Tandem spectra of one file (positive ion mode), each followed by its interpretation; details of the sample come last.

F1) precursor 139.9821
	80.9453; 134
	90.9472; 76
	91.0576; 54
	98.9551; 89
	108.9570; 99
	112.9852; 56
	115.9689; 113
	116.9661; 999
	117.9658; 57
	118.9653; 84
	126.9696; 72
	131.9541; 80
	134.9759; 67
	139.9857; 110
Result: Reads as inorganic or metal-containing ion. (p = 0.80). Elutes at 202 s.

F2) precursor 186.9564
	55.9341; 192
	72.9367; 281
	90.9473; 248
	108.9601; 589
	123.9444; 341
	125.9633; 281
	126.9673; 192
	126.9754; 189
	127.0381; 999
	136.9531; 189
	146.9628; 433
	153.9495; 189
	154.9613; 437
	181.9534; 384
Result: Reads as inorganic or metal-containing ion. A better scan would help confirm this. (p = 0.78). Elutes at 202 s.

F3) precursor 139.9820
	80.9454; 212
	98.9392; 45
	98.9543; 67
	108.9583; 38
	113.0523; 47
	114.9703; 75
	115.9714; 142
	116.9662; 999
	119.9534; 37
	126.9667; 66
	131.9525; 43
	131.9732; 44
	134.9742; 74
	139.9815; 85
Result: Reads as inorganic or metal-containing ion. A better scan would help confirm this. (p = 0.78). Elutes at 203 s.

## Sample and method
Organism: Dictyotales
MS platform: UHPLC-ESI-MS qTof
Preparation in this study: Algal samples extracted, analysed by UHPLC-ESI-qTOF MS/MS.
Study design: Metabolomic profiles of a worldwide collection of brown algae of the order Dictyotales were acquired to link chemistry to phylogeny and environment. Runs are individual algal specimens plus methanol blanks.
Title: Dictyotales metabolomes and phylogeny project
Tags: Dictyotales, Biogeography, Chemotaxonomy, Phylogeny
